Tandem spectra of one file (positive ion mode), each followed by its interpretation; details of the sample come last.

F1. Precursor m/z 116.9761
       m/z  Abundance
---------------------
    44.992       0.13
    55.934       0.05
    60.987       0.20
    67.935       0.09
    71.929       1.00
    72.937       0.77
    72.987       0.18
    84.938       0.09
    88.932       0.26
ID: Reads as inorganic or metal-containing ion.

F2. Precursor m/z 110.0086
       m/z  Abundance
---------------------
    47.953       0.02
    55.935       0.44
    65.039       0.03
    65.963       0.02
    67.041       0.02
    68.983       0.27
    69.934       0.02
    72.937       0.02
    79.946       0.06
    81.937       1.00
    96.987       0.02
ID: Reads as inorganic or metal-containing ion.

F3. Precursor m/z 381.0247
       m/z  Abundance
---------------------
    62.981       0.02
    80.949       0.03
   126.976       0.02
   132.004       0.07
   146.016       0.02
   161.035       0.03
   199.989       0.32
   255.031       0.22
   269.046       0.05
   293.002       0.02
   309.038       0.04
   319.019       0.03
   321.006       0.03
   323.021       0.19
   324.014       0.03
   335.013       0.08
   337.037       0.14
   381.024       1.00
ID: Tentative composition C14H10ClF4N2O4+.
Ranked candidates for C14H9ClF4N2O4 [M+H]+: flufenpyr, Cc1c(C(F)(F)F)cnn(-c2cc(OCC(=O)O)c(Cl)cc2F)c1=O, p=22%; other, p=78%
Annotated peaks: m/z 126.976 C3H2ClF2O+; m/z 146.016 C6H6ClFN+; m/z 255.031 C11H9ClFN2O2+; m/z 323.021 C12H8ClF4N2O2+; m/z 337.037 C13H10ClF4N2O2+; m/z 381.024 precursor

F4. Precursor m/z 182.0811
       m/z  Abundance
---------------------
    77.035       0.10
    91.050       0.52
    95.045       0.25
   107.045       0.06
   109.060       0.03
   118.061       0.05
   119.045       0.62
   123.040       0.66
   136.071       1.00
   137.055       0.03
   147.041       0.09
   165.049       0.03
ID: The ion is C9H12NO3+. Much of the strong signal is not assigned to this ion.

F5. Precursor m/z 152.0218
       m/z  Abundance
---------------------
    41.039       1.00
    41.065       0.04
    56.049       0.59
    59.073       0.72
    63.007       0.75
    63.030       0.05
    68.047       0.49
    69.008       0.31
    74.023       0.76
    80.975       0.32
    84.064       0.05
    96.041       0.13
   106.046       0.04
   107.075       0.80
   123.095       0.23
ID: By mass alone: 74.023 C2H4NO2+, 69.008 C2HN2O+.

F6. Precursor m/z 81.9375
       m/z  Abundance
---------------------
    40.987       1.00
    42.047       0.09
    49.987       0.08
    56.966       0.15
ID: Reads as inorganic or metal-containing ion.

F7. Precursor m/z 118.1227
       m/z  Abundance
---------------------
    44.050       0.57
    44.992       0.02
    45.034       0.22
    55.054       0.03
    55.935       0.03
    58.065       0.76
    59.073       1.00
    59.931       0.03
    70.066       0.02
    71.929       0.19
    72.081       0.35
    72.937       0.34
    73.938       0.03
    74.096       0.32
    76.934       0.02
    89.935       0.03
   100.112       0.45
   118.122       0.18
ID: [M+H]+ of C6H15NO, probably N,N-Diethylethanolamine, CCN(CC)CCO. Class: Organonitrogen compounds.
Ranked candidates for C6H15NO [M+H]+: N,N-Diethylethanolamine, CCN(CC)CCO, p=79%; other, p=21%
Annotated peaks: m/z 44.050 C2H6N+; m/z 45.034 C2H5O+; m/z 58.065 C3H8N+; m/z 72.081 C4H10N+; m/z 74.096 C4H12N+; m/z 100.112 C6H14N+; m/z 118.122 precursor

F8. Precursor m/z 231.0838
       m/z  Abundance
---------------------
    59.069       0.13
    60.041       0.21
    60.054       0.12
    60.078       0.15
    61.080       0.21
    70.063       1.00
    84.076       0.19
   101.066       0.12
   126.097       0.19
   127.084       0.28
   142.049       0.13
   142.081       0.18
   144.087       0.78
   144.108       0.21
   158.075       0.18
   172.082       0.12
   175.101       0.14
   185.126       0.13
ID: Unknown.

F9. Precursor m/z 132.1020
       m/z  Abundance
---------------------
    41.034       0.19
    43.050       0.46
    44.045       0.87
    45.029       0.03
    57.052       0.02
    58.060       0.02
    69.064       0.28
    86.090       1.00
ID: The ion is C6H14NO2+. Much of the strong signal is not assigned to this ion.

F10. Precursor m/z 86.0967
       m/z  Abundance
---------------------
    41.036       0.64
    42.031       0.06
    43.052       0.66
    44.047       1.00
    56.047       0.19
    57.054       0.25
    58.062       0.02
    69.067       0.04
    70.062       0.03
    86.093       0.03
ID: Tentative composition C5H12N+. This spectrum alone may not be enough to confirm it. Much of the strong signal is not assigned to this ion.

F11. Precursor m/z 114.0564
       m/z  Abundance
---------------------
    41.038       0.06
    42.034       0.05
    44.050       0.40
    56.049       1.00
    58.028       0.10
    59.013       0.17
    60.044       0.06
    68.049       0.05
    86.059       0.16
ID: Likely formula C5H7NO2 ([M+H]+, ion C5H8NO2+).
Ranked candidates for C5H7NO2 [M+H]+: N-Methylsuccinimide, CN1C(=O)CCC1=O, p=34%; 2-ethylidene-1,3-oxazolidin-4-one, CC=C1NC(=O)CO1, p=3%; other, p=63%
Annotated peaks: m/z 41.038 C3H5+; m/z 42.034 C2H4N+; m/z 44.050 C2H6N+; m/z 56.049 C3H6N+; m/z 58.028 C2H4NO+; m/z 59.013 C2H3O2+; m/z 60.044 C2H6NO+; m/z 68.049 C4H6N+; m/z 86.059 C4H8NO+

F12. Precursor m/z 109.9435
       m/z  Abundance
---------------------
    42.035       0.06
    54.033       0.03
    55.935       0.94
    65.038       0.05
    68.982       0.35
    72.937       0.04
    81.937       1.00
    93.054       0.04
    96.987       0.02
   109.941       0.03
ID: Reads as inorganic or metal-containing ion.

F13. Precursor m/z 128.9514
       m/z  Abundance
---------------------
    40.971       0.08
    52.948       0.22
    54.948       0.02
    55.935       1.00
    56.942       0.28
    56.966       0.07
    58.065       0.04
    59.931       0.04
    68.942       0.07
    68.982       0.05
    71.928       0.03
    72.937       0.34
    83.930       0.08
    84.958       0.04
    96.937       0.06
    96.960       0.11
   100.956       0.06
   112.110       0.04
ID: Reads as inorganic or metal-containing ion.

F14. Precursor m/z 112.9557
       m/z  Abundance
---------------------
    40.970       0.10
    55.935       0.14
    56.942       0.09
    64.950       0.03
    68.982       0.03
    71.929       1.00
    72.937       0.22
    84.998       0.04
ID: Reads as inorganic or metal-containing ion.

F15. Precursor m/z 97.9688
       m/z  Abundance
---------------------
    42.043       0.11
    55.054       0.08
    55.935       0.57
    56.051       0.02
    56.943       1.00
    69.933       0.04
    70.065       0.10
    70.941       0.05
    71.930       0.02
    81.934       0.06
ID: Reads as inorganic or metal-containing ion.

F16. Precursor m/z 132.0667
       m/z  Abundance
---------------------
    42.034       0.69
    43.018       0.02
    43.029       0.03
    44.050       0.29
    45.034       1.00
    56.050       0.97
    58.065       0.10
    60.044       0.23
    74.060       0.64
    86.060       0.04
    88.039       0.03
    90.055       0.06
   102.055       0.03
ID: By mass alone: 90.055 C3H8NO2+, 74.060 C3H8NO+, 60.044 C2H6NO+, 58.065 C3H8N+, 56.050 C3H6N+, 45.034 C2H5O+, 44.050 C2H6N+, 42.034 C2H4N+.

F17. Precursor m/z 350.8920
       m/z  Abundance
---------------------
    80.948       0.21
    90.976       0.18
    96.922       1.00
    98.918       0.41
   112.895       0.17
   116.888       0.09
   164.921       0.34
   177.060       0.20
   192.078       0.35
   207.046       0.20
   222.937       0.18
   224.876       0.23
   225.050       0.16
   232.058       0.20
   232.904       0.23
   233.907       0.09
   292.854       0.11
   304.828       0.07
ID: Reads as inorganic or metal-containing ion.

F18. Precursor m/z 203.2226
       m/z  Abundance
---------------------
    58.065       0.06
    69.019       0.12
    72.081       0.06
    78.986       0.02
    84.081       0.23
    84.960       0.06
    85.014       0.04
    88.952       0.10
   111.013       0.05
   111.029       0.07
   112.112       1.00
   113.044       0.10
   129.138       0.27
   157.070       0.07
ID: [M+H]+ of C10H26N4, probably Spermine, NCCCNCCCCNCCCN. Much of the strong signal is not assigned to this ion.

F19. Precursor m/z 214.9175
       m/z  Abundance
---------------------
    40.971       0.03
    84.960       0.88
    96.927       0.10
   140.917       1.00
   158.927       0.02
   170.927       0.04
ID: Reads as inorganic or metal-containing ion.

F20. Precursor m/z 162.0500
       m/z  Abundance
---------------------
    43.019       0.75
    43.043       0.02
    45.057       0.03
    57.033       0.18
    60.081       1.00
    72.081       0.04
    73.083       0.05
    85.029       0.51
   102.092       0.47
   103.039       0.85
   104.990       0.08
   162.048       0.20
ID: No confident match or formula.

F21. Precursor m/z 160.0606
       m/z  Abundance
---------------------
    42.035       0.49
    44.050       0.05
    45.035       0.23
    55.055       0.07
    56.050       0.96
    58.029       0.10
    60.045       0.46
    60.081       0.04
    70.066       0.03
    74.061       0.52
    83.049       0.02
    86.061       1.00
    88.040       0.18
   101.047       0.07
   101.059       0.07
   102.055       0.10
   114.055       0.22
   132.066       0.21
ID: Tentative composition C6H10NO4+. This spectrum alone may not be enough to confirm it.
Ranked candidates: 2-(2-oxomorpholin-4-yl)acetic acid, O=C(O)CN1CCOC(=O)C1 as [M+H]+, p=23%; N-(2-hydroxyethyl)iminodiacetic acid, O=C(O)CN(CCO)CC(=O)O as [M+H-H2O]+, p=16%; 4-(2-hydroxyethyl)morpholine-2,5-dione, O=C1CN(CCO)C(=O)CO1 as [M+H]+, p=5%; other, p=56%
Annotated peaks: m/z 42.035 C2H4N+; m/z 55.055 C4H7+; m/z 56.050 C3H6N+; m/z 58.029 C2H4NO+; m/z 60.045 C2H6NO+; m/z 60.081 C3H10N+; m/z 74.061 C3H8NO+; m/z 86.061 C4H8NO+; m/z 88.040 C3H6NO2+; m/z 101.059 C5H9O2+; m/z 102.055 C4H8NO2+; m/z 114.055 C5H8NO2+; m/z 132.066 C5H10NO3+

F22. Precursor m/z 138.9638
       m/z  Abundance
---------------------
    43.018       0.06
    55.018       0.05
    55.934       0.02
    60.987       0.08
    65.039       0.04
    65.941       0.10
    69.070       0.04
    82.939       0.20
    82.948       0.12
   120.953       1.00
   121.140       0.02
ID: Reads as inorganic or metal-containing ion.

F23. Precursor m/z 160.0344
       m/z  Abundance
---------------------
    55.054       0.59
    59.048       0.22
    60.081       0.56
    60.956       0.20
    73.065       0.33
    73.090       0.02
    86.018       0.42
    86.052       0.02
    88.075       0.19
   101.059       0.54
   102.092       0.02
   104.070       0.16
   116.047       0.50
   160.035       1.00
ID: Not annotated.

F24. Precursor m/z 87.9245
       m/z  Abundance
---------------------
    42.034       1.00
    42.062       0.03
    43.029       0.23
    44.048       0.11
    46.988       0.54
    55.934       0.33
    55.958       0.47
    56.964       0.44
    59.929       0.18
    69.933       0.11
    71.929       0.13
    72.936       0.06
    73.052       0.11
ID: Reads as inorganic or metal-containing ion.

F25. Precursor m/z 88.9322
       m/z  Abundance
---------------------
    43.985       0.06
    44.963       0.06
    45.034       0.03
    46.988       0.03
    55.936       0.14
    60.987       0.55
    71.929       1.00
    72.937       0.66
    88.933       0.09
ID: Reads as inorganic or metal-containing ion.

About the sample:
Species: Homo sapiens
Acquired on: 6545 Q-TOF LC/MS
Project: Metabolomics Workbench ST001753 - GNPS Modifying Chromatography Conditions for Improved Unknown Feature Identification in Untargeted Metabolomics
Keywords: GNPS
MassIVE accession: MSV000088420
